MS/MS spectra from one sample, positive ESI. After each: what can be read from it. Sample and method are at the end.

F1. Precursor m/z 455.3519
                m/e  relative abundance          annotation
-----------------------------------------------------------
            455.346                 100         precursor
            437.335                  37 C30H45O2+ loss of H2O
            397.305                  18 C27H41O2+ loss of C3H6O
            438.340                  10
            109.099                   6
            419.324                   6
            191.176                   6
            217.193                   6
            219.171                   6
            161.131                   6
            251.195                   5
            249.181                   5
            121.099                   5
            225.182                   5         C14H25O2+
Assignment: Likely formula C30H46O3 ([M+H]+, ion C30H47O3+). Observed at 10.4 min.

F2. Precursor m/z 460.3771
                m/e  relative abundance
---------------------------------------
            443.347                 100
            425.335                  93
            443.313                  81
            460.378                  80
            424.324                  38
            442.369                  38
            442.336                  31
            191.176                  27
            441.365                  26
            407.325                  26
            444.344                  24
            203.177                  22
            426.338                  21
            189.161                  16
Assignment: Composition C29H50NO3+; not identified further. A better scan would help confirm this. Observed at 9.9 min.

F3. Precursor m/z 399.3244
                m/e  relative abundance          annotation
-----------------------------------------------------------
            399.323                 100         precursor
            381.311                  48 C27H41O+ loss of H2O
            149.131                  25
            203.178                  22
            177.160                  18
            149.022                  18
            161.130                  17
            163.146                  16           C12H19+
            175.145                  11
            177.125                  10
             95.084                  10            C7H11+
            382.316                  10
            121.098                   8
            109.101                   8            C8H13+
Assignment: Likely formula C27H42O2 ([M+H]+, ion C27H43O2+). Observed at 9.9 min.

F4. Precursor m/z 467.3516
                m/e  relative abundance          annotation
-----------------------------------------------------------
            467.347                 100         precursor
            449.334                  57 C29H46NaO2+ loss of H2O
            267.133                  19       C16H20NaO2+
            297.181                  17       C18H26NaO2+
            235.109                  14
            450.340                  13
            115.075                  13          C6H11O2+
            311.193                  12
            109.099                  11
            375.265                  11
            137.130                  11
            451.317                   8 C28H44NaO3+ loss of CH4
            265.153                   8        C17H22NaO+
            371.290                   8
Assignment: Best ion formula, uncertain: C29H48NaO3+. Another ion of the same compound would help confirm this. Observed at 9.9 min.

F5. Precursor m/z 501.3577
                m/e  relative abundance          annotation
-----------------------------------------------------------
            501.351                 100         precursor
            485.322                  62 C30H45O5+ loss of CH4
            467.314                  46 C30H43O4+ loss of CH6O
            483.341                  34 C31H47O4+ loss of H2O
            107.083                  14
            484.361                  13
            427.319                  12 C28H43O3+ loss of C3H6O2
            465.337                  12 C31H45O3+ loss of 2 H2O
            453.328                  12
            465.356                  12
            205.152                  10
            484.305                  10
            451.310                  10
            109.100                  10            C8H13+
Assignment: Best ion formula, uncertain: C31H49O5+. Observed at 10.0 min.

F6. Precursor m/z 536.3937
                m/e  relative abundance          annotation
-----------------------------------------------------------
            467.345                 100
            109.100                  54            C8H13+
            449.334                  43
            501.352                  39 C31H49O5+ loss of H2O + NH3
            297.185                  32
             95.085                  28            C7H11+
            311.196                  28
            161.130                  25
            123.115                  24
            115.074                  24          C6H11O2+
            133.098                  23
            121.099                  21
            137.129                  21
            223.153                  21         C10H23O5+
Assignment: Best ion formula, uncertain: C31H54NO6+. Observed at 10.2 min.
Candidates for C31H50O6 [M+NH4]+, with the chance of each: CC(=O)OC1CC2(C)C(CC(O)C3C4(C)CCC(O)C(C)C4CCC32C)C1C(CCC=C(C)C)C(=O)O (0.29); CCC(=O)OC1CC2(C)C(CC(O)C3C4(C)CCC(O)C(C)C4CCC32C)C1C(CC=C(C)C)C(=O)O (0.04); not listed (0.67)

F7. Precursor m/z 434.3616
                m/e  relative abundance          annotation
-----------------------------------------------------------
            343.296                 100 C24H39O+ loss of C3H9NO2
            344.298                  20
            399.320                  17 C27H43O2+ loss of H2O + NH3
            434.358                  11         precursor
            417.328                   5
            205.193                   4
            400.325                   4
            381.308                   4
            137.095                   3
            217.193                   2
            416.319                   2
            398.307                   2
            109.099                   2
            203.182                   1
Assignment: Likely formula C27H44O3 ([M+NH4]+, ion C27H48NO3+). Observed at 10.1 min.

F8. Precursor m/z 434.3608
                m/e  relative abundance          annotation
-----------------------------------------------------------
            343.296                 100 C24H39O+ loss of C3H9NO2
            344.298                  18
            399.320                  18
            434.358                  11         precursor
            417.329                   7
            400.326                   5
            381.313                   5 C27H41O+ loss of 2 H2O + NH3
            137.096                   3
            109.099                   3
             95.083                   3
            205.188                   3
            191.177                   3
            217.195                   3
            123.116                   3
Assignment: Likely formula C27H44O3 ([M+NH4]+, ion C27H48NO3+). Observed at 10.1 min.

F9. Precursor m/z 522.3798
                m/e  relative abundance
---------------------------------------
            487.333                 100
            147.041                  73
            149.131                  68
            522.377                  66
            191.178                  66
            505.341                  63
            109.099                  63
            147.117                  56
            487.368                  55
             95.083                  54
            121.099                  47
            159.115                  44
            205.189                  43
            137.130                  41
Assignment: Best ion formula, uncertain: C30H52NO6+. Observed at 10.0 min.

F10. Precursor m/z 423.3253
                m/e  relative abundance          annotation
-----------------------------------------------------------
            423.321                 100         precursor
            177.125                  28          C12H17O+
            405.318                  25 C29H41O+ loss of H2O
            159.115                   8           C12H15+
            217.194                   7
            406.331                   7
            135.113                   7
            205.157                   7          C14H21O+
            175.145                   7
            217.155                   7
            109.101                   7            C8H13+
            179.139                   6
            161.130                   6
            133.099                   6
Assignment: Best ion formula, uncertain: C29H43O2+. Observed at 10.0 min.

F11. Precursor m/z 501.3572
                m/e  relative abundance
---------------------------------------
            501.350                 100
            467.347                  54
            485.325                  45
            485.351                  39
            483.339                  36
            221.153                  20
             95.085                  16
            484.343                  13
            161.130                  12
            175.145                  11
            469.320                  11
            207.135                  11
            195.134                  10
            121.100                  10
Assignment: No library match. No confident formula. Observed at 10.1 min.

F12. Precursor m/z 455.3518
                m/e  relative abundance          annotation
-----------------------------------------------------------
            455.346                 100         precursor
            437.337                  37 C30H45O2+ loss of H2O
            438.340                   7
            397.306                   6 C27H41O2+ loss of C3H6O
            419.322                   6
            159.115                   5           C12H15+
            173.131                   5           C13H17+
            161.130                   5
            189.160                   4
            201.161                   4           C15H21+
            436.326                   4
            147.116                   4           C11H15+
            439.318                   4 C29H43O3+ loss of CH4
            247.168                   4         C16H23O2+
Assignment: Likely formula C30H46O3 ([M+H]+, ion C30H47O3+). Observed at 10.1 min.

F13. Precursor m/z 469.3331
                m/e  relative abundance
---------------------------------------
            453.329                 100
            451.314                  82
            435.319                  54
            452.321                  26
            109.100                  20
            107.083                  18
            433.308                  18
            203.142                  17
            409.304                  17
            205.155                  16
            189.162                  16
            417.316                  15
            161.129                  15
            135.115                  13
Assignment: Composition C30H45O4+; not identified further. A better scan would help confirm this. Observed at 10.3 min.

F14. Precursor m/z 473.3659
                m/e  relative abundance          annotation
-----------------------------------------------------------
            455.347                 100 C30H47O3+ loss of H2O
            437.337                  78 C30H45O2+ loss of 2 H2O
            438.340                  48
            456.350                  35
            439.352                  31
            457.358                  20
            191.176                  16
            421.340                  11
            419.322                   7
            203.177                   6
            177.162                   5
            109.100                   5            C8H13+
            149.132                   5
            205.192                   5
Assignment: Composition C30H49O4+; not identified further. A better scan would help confirm this. Observed at 10.2 min.

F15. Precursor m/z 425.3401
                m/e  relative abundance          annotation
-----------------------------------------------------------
            425.335                 100
            407.323                  18
            109.100                  15            C8H13+
             95.083                  14
            217.194                  13
            203.176                  11
            135.115                  10           C10H15+
            205.159                  10          C14H21O+
            219.174                  10          C15H23O+
            179.142                   9          C12H19O+
            149.021                   9
            133.101                   9
            161.131                   7
            205.191                   7
Assignment: Best ion formula, uncertain: C29H45O2+. Observed at 10.2 min.

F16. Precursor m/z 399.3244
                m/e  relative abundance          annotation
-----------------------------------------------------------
            399.320                 100         precursor
            381.310                  63 C27H41O+ loss of H2O
            177.162                  27
            203.176                  19
            149.131                  16
            135.114                  14
            109.099                  14
            161.131                  12
            163.146                  12           C12H19+
            175.147                  11           C13H19+
            189.160                  11
            147.116                  10           C11H15+
            382.315                  10
             95.085                  10            C7H11+
Assignment: Likely formula C27H42O2 ([M+H]+, ion C27H43O2+). Observed at 10.2 min.

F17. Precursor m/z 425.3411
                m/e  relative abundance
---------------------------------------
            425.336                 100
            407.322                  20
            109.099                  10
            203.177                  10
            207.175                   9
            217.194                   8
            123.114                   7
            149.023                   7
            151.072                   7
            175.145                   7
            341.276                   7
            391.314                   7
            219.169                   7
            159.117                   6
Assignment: Best ion formula, uncertain: C29H45O2+. Observed at 10.2 min.

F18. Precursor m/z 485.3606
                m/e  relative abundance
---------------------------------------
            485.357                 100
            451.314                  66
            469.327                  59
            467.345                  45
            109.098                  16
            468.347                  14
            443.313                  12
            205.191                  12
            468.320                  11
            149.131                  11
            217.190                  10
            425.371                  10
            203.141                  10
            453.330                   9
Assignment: Best ion formula, uncertain: C31H49O4+. A better scan would help confirm this. Observed at 10.3 min.

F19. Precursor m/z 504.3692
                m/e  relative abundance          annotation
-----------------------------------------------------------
            469.325                 100 C30H45O4+ loss of H2O + NH3
            487.336                  97 C30H47O5+ loss of NH3
            504.363                  81         precursor
            205.191                  34
            453.334                  30
            451.318                  26 C30H43O3+ loss of 2 H2O + NH3
            437.339                  19
            486.360                  19 C30H48NO4+ loss of H2O
            488.340                  18
            205.156                  18
            109.099                  17
            470.335                  17
            397.303                  17
            488.370                  15
Assignment: Best ion formula, uncertain: C30H50NO5+. Observed at 10.1 min.

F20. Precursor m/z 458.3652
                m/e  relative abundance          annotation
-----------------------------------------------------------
            423.322                 100 C29H43O2+ loss of H2O + NH3
            441.332                  53 C29H45O3+ loss of NH3
            458.361                  24         precursor
            424.324                  23
            177.125                  21
            191.140                  18          C13H19O+
            439.352                  17
            405.310                  16 C29H41O+ loss of 2 H2O + NH3
            440.356                  13 C29H46NO2+ loss of H2O
            425.337                  12
            442.333                  10
            426.341                   9
            175.146                   8           C13H19+
            219.171                   8
Assignment: Likely formula C29H44O3 ([M+NH4]+, ion C29H48NO3+). Observed at 10.1 min.

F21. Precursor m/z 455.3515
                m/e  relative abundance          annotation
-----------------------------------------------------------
            455.346                 100         precursor
            437.336                  41 C30H45O2+ loss of H2O
            205.157                  13          C14H21O+
            438.340                  10
            419.326                   9 C30H43O+ loss of 2 H2O
            219.170                   7
            187.145                   7
            201.161                   6
            249.180                   6
            109.100                   5            C8H13+
            397.304                   5
            231.170                   5
            237.182                   5         C15H25O2+
             95.085                   5            C7H11+
Assignment: Likely formula C30H46O3 ([M+H]+, ion C30H47O3+). Observed at 9.9 min.

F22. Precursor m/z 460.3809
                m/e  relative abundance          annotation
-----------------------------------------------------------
            443.347                 100 C29H47O3+ loss of NH3
            425.336                  89 C29H45O2+ loss of H2O + NH3
            460.383                  67         precursor
            441.364                  49
            442.368                  46 C29H48NO2+ loss of H2O
            444.347                  21 C28H46NO3+ loss of CH4
            407.325                  19
            233.189                  18          C16H25O+
            426.342                  17
             85.064                  16            C5H9O+
            191.176                  15
            203.177                  15
            177.162                  13
            111.078                  12
Assignment: Composition C29H50NO3+; not identified further. A better scan would help confirm this. Observed at 10.3 min.

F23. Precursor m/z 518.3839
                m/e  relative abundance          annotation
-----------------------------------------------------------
            221.151                 100         C14H21O2+
            501.353                  75 C31H49O5+ loss of NH3
            487.337                  42 C30H47O5+ loss of CH5N
            229.156                  26          C16H21O+
            469.326                  19 C30H45O4+ loss of CH7NO
            203.140                  16
            502.358                  13
            451.316                  12 C30H43O3+ loss of CH9NO2
            483.343                  12 C31H47O4+ loss of H2O + NH3
            441.330                  11 C29H45O3+ loss of C2H7NO2
            185.130                  10           C14H17+
            187.146                  10           C14H19+
            518.376                   8
            147.114                   8
Assignment: Likely formula C31H48O5 ([M+NH4]+, ion C31H52NO5+). A better scan would help confirm this. Observed at 10.2 min.

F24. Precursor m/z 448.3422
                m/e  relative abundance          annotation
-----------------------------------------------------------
            413.299                 100 C27H41O3+ loss of H2O + NH3
            431.311                  73 C27H43O4+ loss of NH3
            448.338                  45         precursor
            414.305                  26
            385.304                  25
            273.254                  25           C20H33+
            367.293                  19
            432.311                  18
            205.192                  17
            381.276                  16 C26H37O2+ loss of CH9NO2
            163.147                  13           C12H19+
            167.104                  10
            267.153                   9
            395.291                   9 C27H39O2+ loss of 2 H2O + NH3
Assignment: Best ion formula, uncertain: C27H46NO4+. Observed at 10.3 min.

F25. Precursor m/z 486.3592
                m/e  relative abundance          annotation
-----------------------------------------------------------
            469.326                 100 C28H46NaO4+ loss of NH3
            451.315                  55
            486.355                  46         precursor
            470.332                  16
            452.319                  11
            468.357                  11
            467.348                  11
            433.302                   9
            468.320                   9
            109.099                   8
            435.317                   7
            177.159                   7
            423.323                   7 C27H44NaO2+ loss of CH5NO2
             95.084                   6
Assignment: Best ion formula, uncertain: C28H49NNaO4+. Another ion of the same compound would help confirm this. Observed at 10.2 min.

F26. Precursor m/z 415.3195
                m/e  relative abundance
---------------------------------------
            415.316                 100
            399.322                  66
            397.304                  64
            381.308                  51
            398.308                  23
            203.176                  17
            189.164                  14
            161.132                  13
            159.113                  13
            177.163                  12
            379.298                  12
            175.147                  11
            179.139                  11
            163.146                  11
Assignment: Composition C27H43O3+; not identified further. Observed at 10.1 min.

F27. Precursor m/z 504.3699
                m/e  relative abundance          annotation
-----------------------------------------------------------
            487.336                 100 C30H47O5+ loss of NH3
            504.365                  92         precursor
            469.326                  89 C30H45O4+ loss of H2O + NH3
            289.249                  55          C20H33O+
            451.316                  34 C30H43O3+ loss of 2 H2O + NH3
            453.330                  21
            488.341                  20
            205.194                  18
            191.179                  17
            470.333                  16
            109.099                  15
            149.133                  15
            189.162                  14
            201.164                  14           C15H21+
Assignment: Best ion formula, uncertain: C30H50NO5+. Observed at 10.3 min.

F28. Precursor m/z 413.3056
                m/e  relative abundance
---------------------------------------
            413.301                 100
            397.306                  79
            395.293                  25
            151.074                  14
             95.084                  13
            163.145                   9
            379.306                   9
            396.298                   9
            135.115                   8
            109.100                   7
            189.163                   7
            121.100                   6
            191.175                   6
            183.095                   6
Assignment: Best ion formula, uncertain: C27H41O3+. May be an in-source fragment. Observed at 10.2 min.

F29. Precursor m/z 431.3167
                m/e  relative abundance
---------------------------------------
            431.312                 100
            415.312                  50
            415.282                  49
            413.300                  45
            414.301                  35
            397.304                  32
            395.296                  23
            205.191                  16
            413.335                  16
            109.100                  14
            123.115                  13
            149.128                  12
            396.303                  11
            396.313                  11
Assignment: Best ion formula, uncertain: C27H43O4+. Observed at 10.0 min.

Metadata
Source: Euphorbia platyclada
Instrument: Maxis II q-TOF
Preparation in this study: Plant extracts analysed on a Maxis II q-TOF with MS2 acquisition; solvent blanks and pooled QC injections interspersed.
Title: Various plant parts
Repository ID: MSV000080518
